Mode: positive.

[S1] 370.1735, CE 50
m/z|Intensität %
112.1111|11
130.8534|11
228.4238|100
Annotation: The ion is C15H29KN3O5+. Another ion of the same compound would help confirm this. Much of the strong signal is not assigned to this ion. It comes off at 4.6 min.

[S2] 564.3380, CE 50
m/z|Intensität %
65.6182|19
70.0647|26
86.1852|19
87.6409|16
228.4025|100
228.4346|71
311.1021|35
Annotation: Ion formula probably C26H47N5NaO7+. Another ion of the same compound would help confirm this. Much of the strong signal is not assigned to this ion. It comes off at 4.6 min.

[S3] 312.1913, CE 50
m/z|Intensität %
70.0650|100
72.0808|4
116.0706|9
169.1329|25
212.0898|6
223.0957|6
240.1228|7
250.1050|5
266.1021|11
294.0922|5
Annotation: Tentatively Pro-Val-Pro, CC(C)C(NC(=O)C1CCCN1)C(=O)N1CCCC1C(=O)O or a related isomer (C15H25N3O4, [M+H]+). Likely class: Carboxylic acids and derivatives. It comes off at 4.6 min.
Candidates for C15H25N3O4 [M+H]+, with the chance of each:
  Pro-Val-Pro, CC(C)C(NC(=O)C1CCCN1)C(=O)N1CCCC1C(=O)O, p=62%
  Val-pro-pro, CC(C)C(N)C(=O)N1CCCC1C(=O)N1CCCC1C(=O)O, p=6%
  not listed, p=32%
Annotated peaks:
  m/z 70.0650 C4H8N+
  m/z 72.0808 C4H10N+
  m/z 116.0706 C5H10NO2+ (loss of C10H16N2O2)
  m/z 169.1329 C9H17N2O+ (loss of C6H9NO3)
  m/z 223.0957 C12H15O4+ (loss of C3H11N3)
  m/z 240.1228 C12H18NO4+ (loss of C3H8N2)

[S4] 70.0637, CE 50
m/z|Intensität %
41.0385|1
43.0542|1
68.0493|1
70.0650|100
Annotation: Ion formula probably C4H8N+. It comes off at 4.6 min.
Annotated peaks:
  m/z 41.0385 C3H5+ (loss of CH3N)
  m/z 43.0542 C3H7+ (loss of HCN)
  m/z 70.0650 precursor

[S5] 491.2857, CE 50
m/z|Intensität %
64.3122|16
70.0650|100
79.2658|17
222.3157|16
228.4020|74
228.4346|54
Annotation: The ion is C25H39N4O6+. This scan alone may not settle the call. Much of the strong signal is not assigned to this ion. It comes off at 4.6 min.

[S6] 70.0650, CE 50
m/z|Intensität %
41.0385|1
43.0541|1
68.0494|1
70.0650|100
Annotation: The ion is C4H8N+. It comes off at 4.6 min.
Annotated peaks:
  m/z 41.0385 C3H5+ (loss of CH3N)
  m/z 43.0541 C3H7+ (loss of HCN)
  m/z 70.0650 precursor

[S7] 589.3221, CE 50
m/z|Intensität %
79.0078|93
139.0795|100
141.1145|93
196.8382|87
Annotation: Ion formula probably C30H45N4O8+. Another ion of the same compound would help confirm this. Much of the strong signal is not assigned to this ion. It comes off at 4.6 min.

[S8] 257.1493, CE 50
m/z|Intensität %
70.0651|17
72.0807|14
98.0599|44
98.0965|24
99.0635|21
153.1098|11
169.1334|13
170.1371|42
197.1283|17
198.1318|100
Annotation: The ion is C12H21N2O4+. This scan alone may not settle the call. The spectrum may be mixed. It comes off at 4.6 min.

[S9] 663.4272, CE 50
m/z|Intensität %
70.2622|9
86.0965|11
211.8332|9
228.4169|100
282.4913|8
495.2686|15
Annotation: Ion formula probably C30H59N6O10+. Another ion of the same compound would help confirm this. Much of the strong signal is not assigned to this ion. It comes off at 4.7 min.

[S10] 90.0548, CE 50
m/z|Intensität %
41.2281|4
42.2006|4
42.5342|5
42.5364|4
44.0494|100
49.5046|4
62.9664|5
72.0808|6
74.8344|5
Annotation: The ion is C3H8NO2+. Possibly formed in the source. It comes off at 4.7 min.
Annotated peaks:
  m/z 44.0494 C2H6N+ (loss of CH2O2)

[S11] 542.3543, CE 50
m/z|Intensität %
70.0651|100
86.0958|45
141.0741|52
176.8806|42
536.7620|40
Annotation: C26H48N5O7+; most likely C26H47N5O7 as [M+H]+. No structure assigned. This scan alone may not settle the call. It comes off at 4.7 min.
Annotated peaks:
  m/z 70.0651 C4H8N+
  m/z 86.0958 C5H12N+

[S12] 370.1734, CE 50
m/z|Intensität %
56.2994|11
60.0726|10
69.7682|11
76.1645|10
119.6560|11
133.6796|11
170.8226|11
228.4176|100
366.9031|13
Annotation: The ion is C15H29KN3O5+. Another ion of the same compound would help confirm this. Much of the strong signal is not assigned to this ion. It comes off at 4.7 min.

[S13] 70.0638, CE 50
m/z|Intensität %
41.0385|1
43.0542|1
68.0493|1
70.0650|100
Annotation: Ion formula probably C4H8N+. It comes off at 4.7 min.
Annotated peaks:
  m/z 41.0385 C3H5+ (loss of CH3N)
  m/z 43.0542 C3H7+ (loss of HCN)
  m/z 70.0650 precursor

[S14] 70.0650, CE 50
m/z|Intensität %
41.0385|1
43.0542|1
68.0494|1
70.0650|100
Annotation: The ion is C4H8N+. It comes off at 4.7 min.
Annotated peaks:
  m/z 41.0385 C3H5+ (loss of CH3N)
  m/z 43.0542 C3H7+ (loss of HCN)
  m/z 70.0650 precursor

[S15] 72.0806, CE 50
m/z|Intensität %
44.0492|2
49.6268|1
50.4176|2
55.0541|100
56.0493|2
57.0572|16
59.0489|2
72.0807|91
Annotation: The ion is C4H10N+. Possibly formed in the source. It comes off at 4.7 min.
Annotated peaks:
  m/z 55.0541 C4H7+ (loss of NH3)
  m/z 72.0807 precursor

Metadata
Organism or sample type: Escherichia coli
Acquired on: Thermo Orbitrap Exploris 240
Sample metadata: dose: 4x MIC; strain: clinical isolate; material: culture supernatant; time: 0 h
Title: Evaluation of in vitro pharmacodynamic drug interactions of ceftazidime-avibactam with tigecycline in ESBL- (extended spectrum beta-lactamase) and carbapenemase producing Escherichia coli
